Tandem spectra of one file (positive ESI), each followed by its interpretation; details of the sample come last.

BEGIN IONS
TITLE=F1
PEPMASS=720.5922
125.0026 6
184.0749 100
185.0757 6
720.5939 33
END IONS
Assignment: Likely the lipid PC O-32:0 (C40H82NO7P, [M+H]+). Estimated probability 0.75. RT 12.1 min.
Peaks: 184.0749: C12H10NO+; 720.5939: C40H83NO7P+ (precursor)

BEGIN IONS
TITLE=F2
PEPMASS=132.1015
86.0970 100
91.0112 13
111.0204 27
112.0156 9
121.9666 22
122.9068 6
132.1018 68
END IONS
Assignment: C6H14NO2+; most likely C6H13NO2 as [M+H]+. No structure assigned. Class: Carboxylic acids and derivatives. This scan alone may not settle the call. Estimated probability 0.90. RT 12.2 min.
Possible structures for C6H13NO2 [M+H]+ (probability): 0.27 Isoleucine, CCC(C)C(N)C(=O)O; 0.04 Leucine, CC(C)CC(N)C(=O)O; 0.69 none of these
Peaks: 86.0970: C5H12N+; 132.1018: C6H14NO2+ (precursor)

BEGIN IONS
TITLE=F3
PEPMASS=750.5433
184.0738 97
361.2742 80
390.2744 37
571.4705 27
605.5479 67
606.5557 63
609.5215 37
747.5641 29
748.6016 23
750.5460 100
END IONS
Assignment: Ion formula probably C43H77NO7P+. Class: Glycerophospholipids. Estimated probability 0.81. RT 12.1 min.
Peaks: 361.2742: C23H37O3+; 390.2744: C20H41NO4P+; 571.4705: C37H63O4+; 605.5479: C39H73O4+; 609.5215: C41H69O3+; 750.5460: C43H77NO7P+ (precursor)

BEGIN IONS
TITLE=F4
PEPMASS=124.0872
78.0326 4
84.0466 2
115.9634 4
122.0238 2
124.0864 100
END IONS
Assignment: Ion formula probably C6H10N3+. This scan alone may not settle the call. RT 12.5 min.

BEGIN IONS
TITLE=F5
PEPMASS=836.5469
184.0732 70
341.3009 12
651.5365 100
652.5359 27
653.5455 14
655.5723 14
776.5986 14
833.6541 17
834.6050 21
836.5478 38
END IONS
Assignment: Ion formula C46H79NO10P+; adduct and structure open. RT 12.3 min.

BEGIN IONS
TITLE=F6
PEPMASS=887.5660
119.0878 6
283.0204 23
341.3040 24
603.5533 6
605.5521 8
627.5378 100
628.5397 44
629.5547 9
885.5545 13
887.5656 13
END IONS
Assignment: Ion formula probably C47H84O13P+. RT 12.9 min.

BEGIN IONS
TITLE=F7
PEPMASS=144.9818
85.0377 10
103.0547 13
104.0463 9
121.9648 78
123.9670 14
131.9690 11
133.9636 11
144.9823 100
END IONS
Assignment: Ion formula probably C2H7ClO3P+. Much of the strong signal is not assigned to this ion. RT 12.9 min.

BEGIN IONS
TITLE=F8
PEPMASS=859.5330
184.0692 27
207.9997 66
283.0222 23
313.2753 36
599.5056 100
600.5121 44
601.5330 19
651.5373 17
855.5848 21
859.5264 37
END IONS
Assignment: C45H80O13P+; most likely C45H79O13P as [M+H]+. No structure assigned. Class: Glycerophospholipids. Estimated probability 0.74. RT 11.5 min.
Peaks: 599.5056: C39H67O4+; 600.5121: C39H68O4+•; 651.5373: C36H75O9+; 859.5264: C45H80O13P+ (precursor)

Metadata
Instrument: maXis
Run type: pooled QC
Title: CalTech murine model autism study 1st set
